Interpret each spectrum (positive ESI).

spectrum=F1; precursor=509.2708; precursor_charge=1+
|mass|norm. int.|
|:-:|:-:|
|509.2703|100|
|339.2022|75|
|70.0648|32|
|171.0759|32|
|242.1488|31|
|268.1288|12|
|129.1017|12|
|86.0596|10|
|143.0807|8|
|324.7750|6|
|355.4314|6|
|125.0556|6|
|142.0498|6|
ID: Tentative composition C23H37N6O7+. tR 604 s. Collision energy 35.
Peaks: 70.0648: C4H8N+ | 86.0596: C4H8NO+ | 129.1017: C6H13N2O+ | 142.0498: C6H8NO3+ | 143.0807: C6H11N2O2+ | 171.0759: C7H11N2O3+ | 242.1488: C11H20N3O3+ | 268.1288: C12H18N3O4+ | 339.2022: C16H27N4O4+ (loss of C7H10N2O3) | 509.2703: C23H37N6O7+ precursor

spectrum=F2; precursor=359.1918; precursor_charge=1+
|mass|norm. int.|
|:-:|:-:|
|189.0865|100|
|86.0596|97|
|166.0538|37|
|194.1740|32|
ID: C15H27N4O6+; most likely C15H26N4O6 as [M+H]+. No structure assigned. Class: Carboxylic acids and derivatives. This scan alone may not settle the call. The spectrum may be mixed. tR 604 s. Collision energy 35.
Ranked candidates for C15H26N4O6 [M+H]+: CC(C)CC(NC(=O)CN)C(=O)N1CC(O)CC1C(=O)NCC(=O)O (in silico): 0.09 | CCC(C)C(NC(=O)CN)C(=O)N1CC(O)CC1C(=O)NCC(=O)O (in silico): 0.04 | not listed: 0.87
Peaks: 86.0596: C4H8NO+ | 189.0865: C7H13N2O4+ (loss of C8H14N2O2)

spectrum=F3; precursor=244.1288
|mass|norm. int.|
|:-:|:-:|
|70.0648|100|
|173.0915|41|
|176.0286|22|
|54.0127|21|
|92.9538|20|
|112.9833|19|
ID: Tentative composition C10H18N3O4+. tR 604 s. Collision energy 35.
Ranked candidates for C10H17N3O4 [M+H]+: Pro-Gly-Ala, CC(NC(=O)CNC(=O)C1CCCN1)C(=O)O: 0.05 | Ala-Pro-Gly, CC(N)C(=O)N1CCCC1C(=O)NCC(=O)O: 0.05 | CNCC(=O)N1CCCC1C(=O)NCC(=O)O (in silico): 0.03 | not listed: 0.87
Peaks: 70.0648: C4H8N+ (loss of C6H10N2O4) | 173.0915: C7H13N2O3+ (loss of C3H5NO)

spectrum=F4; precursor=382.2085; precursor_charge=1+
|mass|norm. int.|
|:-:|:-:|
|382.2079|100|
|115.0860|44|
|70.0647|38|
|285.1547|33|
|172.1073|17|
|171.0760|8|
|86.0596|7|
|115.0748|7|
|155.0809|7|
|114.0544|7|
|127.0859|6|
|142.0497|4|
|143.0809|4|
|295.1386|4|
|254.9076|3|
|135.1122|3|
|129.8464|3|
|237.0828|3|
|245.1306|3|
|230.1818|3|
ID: C17H28N5O5+; most likely C17H27N5O5 as [M+H]+. No structure assigned. tR 605 s. Collision energy 35.
Ranked candidates for C17H27N5O5 [M+H]+: NC(=O)C1CCCN1C(=O)CNC(=O)C1CC(O)CN1C(=O)C1CCCN1 (in silico): 0.16 | not listed: 0.84
Peaks: 70.0647: C4H8N+ | 86.0596: C4H8NO+ | 114.0544: C5H8NO2+ | 115.0748: C6H11O2+ | 115.0860: C5H11N2O+ | 127.0859: C6H11N2O+ | 135.1122: C5H15N2O2+ | 142.0497: C6H8NO3+ | 143.0809: C6H11N2O2+ | 155.0809: C7H11N2O2+ | 171.0760: C7H11N2O3+ | 172.1073: C7H14N3O2+ | 285.1547: C12H21N4O4+ (loss of C5H7NO) | 295.1386: C13H19N4O4+ (loss of C4H9NO) | 382.2079: C17H28N5O5+ precursor

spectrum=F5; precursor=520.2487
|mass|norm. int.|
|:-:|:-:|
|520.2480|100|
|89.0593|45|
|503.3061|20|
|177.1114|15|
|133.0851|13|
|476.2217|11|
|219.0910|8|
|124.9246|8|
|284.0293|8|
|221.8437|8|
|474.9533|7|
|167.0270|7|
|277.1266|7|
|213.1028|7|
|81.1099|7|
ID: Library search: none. No confident formula. The spectrum may be mixed. tR 605 s. Collision energy 35.

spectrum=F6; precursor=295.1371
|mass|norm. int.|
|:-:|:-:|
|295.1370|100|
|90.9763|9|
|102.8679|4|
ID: Tentative composition C11H20N4NaO4+. This ion alone may not settle the call. tR 605 s. Collision energy 35.

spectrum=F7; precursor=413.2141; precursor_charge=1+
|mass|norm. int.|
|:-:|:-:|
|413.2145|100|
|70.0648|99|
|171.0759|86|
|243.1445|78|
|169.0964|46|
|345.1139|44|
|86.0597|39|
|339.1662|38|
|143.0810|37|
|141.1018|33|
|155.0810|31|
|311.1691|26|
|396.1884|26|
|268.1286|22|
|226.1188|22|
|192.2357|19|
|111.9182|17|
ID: C17H29N6O6+; most likely C17H28N6O6 as [M+H]+. No structure assigned. Class: Polypeptides. tR 605 s. Collision energy 35.
Peaks: 70.0648: C4H8N+ | 86.0597: C4H8NO+ | 141.1018: C7H13N2O+ | 143.0810: C6H11N2O2+ | 155.0810: C7H11N2O2+ | 169.0964: C8H13N2O2+ | 171.0759: C7H11N2O3+ | 226.1188: C12H18O4+• | 243.1445: C10H19N4O3+ (loss of C7H10N2O3) | 268.1286: C12H18N3O4+ (loss of C5H11N3O2) | 413.2145: C17H29N6O6+ precursor

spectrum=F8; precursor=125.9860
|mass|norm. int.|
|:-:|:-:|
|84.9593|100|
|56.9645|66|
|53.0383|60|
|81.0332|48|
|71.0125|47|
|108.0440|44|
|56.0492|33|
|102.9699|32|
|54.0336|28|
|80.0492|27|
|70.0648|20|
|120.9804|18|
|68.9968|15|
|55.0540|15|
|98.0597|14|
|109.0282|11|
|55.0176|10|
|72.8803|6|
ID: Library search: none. No confident formula. The spectrum may be mixed. tR 606 s. Collision energy 35.

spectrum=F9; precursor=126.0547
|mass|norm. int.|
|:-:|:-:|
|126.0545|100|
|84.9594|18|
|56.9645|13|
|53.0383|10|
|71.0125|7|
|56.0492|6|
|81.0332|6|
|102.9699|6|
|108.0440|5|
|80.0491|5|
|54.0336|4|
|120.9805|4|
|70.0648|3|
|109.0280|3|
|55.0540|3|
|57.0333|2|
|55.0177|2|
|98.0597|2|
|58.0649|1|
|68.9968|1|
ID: C6H8NO2+; most likely C6H7NO2 as [M+H]+. No structure assigned. tR 606 s. Collision energy 35.
Ranked candidates for C6H7NO2 [M+H]+: 7-methyl-4H-1,4-oxazepin-5-one, CC1=CC(=O)NC=CO1: 0.09 | 2-methyl-4H-1,4-oxazepin-5-one, CC1=CNC(=O)C=CO1: 0.06 | Cc1occc(=O)c1N (in silico): 0.04 | 2-methyl-1,4-oxazepin-6-ol, CC1=CN=CC(O)=CO1: 0.03 | Cc1c(N)occc1=O (in silico): 0.03 | not listed: 0.75
Peaks: 53.0383: C4H5+ (loss of C2H3NO2) | 54.0336: C3H4N+ (loss of C3H4O2) | 55.0177: C3H3O+ (loss of C3H5NO) | 55.0540: C4H7+ (loss of C2HNO2) | 56.0492: C3H6N+ (loss of C3H2O2) | 57.0333: C3H5O+ (loss of C3H3NO) | 68.9968: C3HO2+ (loss of C3H7N) | 70.0648: C4H8N+ (loss of C2O2) | 71.0125: C3H3O2+ (loss of C3H5N) | 80.0491: C5H6N+ (loss of CH2O2) | 81.0332: C5H5O+ (loss of CH3NO) | 98.0597: C5H8NO+ (loss of CO) | 108.0440: C6H6NO+ (loss of H2O) | 109.0280: C6H5O2+ (loss of NH3) | 126.0545: C6H8NO2+ precursor

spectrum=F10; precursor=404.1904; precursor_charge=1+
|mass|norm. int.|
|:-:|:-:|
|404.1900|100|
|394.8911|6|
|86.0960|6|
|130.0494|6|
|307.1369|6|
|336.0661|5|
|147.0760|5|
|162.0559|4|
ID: Tentative composition C17H27N5NaO5+. This ion alone may not settle the call. tR 606 s. Collision energy 35.
Peaks: 86.0960: C5H12N+ | 130.0494: C5H8NO3+ | 147.0760: C5H11N2O3+ | 307.1369: C12H20N4NaO4+ (loss of C5H7NO) | 404.1900: C17H27N5NaO5+ precursor

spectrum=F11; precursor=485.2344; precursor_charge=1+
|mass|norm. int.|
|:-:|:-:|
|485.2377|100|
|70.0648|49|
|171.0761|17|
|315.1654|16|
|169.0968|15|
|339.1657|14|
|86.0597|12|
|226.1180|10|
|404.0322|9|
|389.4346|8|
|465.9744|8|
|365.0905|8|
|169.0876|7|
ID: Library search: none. No confident formula. tR 607 s. Collision energy 35.

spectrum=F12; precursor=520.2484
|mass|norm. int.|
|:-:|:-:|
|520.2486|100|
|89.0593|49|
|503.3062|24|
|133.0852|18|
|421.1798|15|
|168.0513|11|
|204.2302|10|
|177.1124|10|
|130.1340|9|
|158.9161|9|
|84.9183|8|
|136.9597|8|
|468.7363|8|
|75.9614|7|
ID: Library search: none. No confident formula. The spectrum may be mixed. tR 608 s. Collision energy 35.

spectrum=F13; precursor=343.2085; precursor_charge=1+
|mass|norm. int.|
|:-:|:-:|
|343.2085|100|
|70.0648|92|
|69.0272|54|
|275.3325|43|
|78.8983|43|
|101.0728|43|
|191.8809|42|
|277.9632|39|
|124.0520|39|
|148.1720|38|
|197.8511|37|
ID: Tentative composition C14H27N6O4+. This scan alone may not settle the call. Much of the strong signal is not assigned to this ion. tR 608 s. Collision energy 35.

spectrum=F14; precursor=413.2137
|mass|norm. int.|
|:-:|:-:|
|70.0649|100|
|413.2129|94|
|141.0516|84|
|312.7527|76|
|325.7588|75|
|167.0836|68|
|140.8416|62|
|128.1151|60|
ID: Tentative composition C17H29N6O6+. This scan alone may not settle the call. tR 609 s. Collision energy 35.

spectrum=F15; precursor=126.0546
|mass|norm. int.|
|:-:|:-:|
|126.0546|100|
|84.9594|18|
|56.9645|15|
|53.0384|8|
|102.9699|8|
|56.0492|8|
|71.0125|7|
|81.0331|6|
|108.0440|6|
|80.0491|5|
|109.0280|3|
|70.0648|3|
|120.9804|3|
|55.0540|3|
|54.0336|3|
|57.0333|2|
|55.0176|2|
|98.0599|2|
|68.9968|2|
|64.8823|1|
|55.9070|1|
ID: C6H8NO2+; most likely C6H7NO2 as [M+H]+. No structure assigned. tR 609 s. Collision energy 35.
Ranked candidates for C6H7NO2 [M+H]+: 7-methyl-4H-1,4-oxazepin-5-one, CC1=CC(=O)NC=CO1: 0.09 | 2-methyl-4H-1,4-oxazepin-5-one, CC1=CNC(=O)C=CO1: 0.06 | Cc1occc(=O)c1N (in silico): 0.04 | 2-methyl-1,4-oxazepin-6-ol, CC1=CN=CC(O)=CO1: 0.03 | Cc1c(N)occc1=O (in silico): 0.03 | not listed: 0.75
Peaks: 53.0384: C4H5+ (loss of C2H3NO2) | 54.0336: C3H4N+ (loss of C3H4O2) | 55.0176: C3H3O+ (loss of C3H5NO) | 55.0540: C4H7+ (loss of C2HNO2) | 56.0492: C3H6N+ (loss of C3H2O2) | 57.0333: C3H5O+ (loss of C3H3NO) | 68.9968: C3HO2+ (loss of C3H7N) | 70.0648: C4H8N+ (loss of C2O2) | 71.0125: C3H3O2+ (loss of C3H5N) | 80.0491: C5H6N+ (loss of CH2O2) | 81.0331: C5H5O+ (loss of CH3NO) | 98.0599: C5H8NO+ (loss of CO) | 108.0440: C6H6NO+ (loss of H2O) | 109.0280: C6H5O2+ (loss of NH3) | 126.0546: C6H8NO2+ precursor

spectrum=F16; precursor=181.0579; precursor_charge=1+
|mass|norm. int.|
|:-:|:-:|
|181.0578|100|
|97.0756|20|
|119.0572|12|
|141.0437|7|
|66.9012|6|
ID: Tentative composition C6H10N2NaO3+. tR 609 s. Collision energy 35.
Peaks: 97.0756: C5H9N2+ (loss of CHNaO3) | 119.0572: C5H8N2Na+ (loss of CH2O3) | 181.0578: C6H10N2NaO3+ precursor

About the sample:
Source: Homo sapiens
Mass spectrometer: Obitrap ID-X Tribrid
Material: tibial bone
Time: 790 days post-mortem
Decomposition stage: Skeletonised
Clinical group: deceased body donor
Method: HILIC, positive ESI, metabolomics
Study: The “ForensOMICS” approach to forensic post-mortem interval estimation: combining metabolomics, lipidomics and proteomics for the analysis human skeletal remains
